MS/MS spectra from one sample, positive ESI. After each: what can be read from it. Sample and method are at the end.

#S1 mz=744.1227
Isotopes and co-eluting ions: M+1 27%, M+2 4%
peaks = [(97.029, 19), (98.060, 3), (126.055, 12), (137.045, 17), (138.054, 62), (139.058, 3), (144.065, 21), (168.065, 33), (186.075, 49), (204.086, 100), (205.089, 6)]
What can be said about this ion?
Small ions: 144.065 C6H10NO3+, 138.054 C7H8NO2+, 126.055 C6H8NO2+, 97.029 C5H5O2+. Elutes at 183 s. Energy setting: 30.

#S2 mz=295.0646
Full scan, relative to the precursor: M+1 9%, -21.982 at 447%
peaks = [(159.027, 100, "C5H4N4NaO+"), (160.031, 3)]
Annotation?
Ion formula probably C10H8N8NaO2+. A better scan would help confirm this. Confidence 0.74. Elutes at 181 s. Energy setting: 30.

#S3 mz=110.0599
peaks = [(55.018, 2, "C3H3O+ loss of C3H5N"), (55.030, 12), (55.055, 11, "C4H7+ loss of C2HNO"), (65.039, 4, "C5H5+ loss of CH3NO"), (67.042, 2), (67.055, 3, "C5H7+ loss of HNCO"), (68.050, 9, "C4H6N+ loss of C2H2O"), (68.058, 1), (69.034, 1, "C4H5O+ loss of C2H3N"), (69.045, 1), (69.070, 13), (80.050, 1, "C5H6N+ loss of CH2O"), (82.040, 14), (82.065, 18, "C5H8N+ loss of CO"), (83.024, 2), (83.049, 9, "C5H7O+ loss of HCN"), (83.061, 3), (83.086, 1), (84.965, 1), (92.050, 2, "C6H6N+ loss of H2O"), (93.034, 1, "C6H5O+ loss of NH3"), (93.045, 1), (93.070, 2), (94.029, 2, "C5H4NO+ loss of CH4"), (100.024, 1), (110.060, 100, "C6H8NO+ precursor")]
Annotation?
Ion C6H8NO+, likely [M+H]+ of C6H7NO; structure open. Confidence 0.71. The spectrum may be mixed. Elutes at 184 s. Energy setting: 30.

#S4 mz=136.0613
peaks = [(55.030, 5, "C2H3N2+ loss of C3H3N3"), (67.030, 3), (82.040, 4), (94.040, 81, "C4H4N3+ loss of CH2N2"), (110.035, 100), (112.050, 6), (119.035, 97, "C5H3N4+ loss of NH3"), (128.045, 4), (136.061, 3, "C5H6N5+ precursor")]
Annotation?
Ion formula C5H6N5+; adduct and structure open. Possibly formed in the source. Confidence 1.00. The spectrum may be mixed. Elutes at 182 s. Energy setting: 30.

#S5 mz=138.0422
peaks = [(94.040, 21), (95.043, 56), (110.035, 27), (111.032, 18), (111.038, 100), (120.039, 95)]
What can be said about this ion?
Small ions: 110.035 C4H4N3O+, 94.040 C4H4N3+. The spectrum may be mixed. Elutes at 182 s. Energy setting: 30.

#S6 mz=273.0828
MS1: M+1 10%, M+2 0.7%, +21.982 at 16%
peaks = [(68.053, 3), (137.045, 100, "C5H5N4O+"), (138.049, 3)]
Which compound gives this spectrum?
Ion formula probably C10H9N8O2+. A better scan would help confirm this. Confidence 0.80. Elutes at 184 s. Energy setting: 30.

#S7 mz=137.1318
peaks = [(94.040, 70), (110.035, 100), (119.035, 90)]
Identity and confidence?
Ion formula probably C10H17+. Possibly formed in the source. The spectrum may be mixed. Elutes at 183 s. Energy setting: 30.

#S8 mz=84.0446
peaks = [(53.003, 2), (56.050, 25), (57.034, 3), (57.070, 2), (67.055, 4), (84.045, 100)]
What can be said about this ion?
Losses from the precursor: CO to 56.050. The spectrum may be mixed. Elutes at 181 s. Energy setting: 30.

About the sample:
Species: Homo sapiens
Material: colorectal cancer cells
Method: positive mode, HSS T3 reversed phase
Treatment: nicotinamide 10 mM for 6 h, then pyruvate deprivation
Time: 72 h pyruvate deprivation
Strain: RKO
Sample: genotype: wild-type
Title: SIRT3 induces cell senescence via regulating deacetylation of SLC25A13 in colorectal cancer
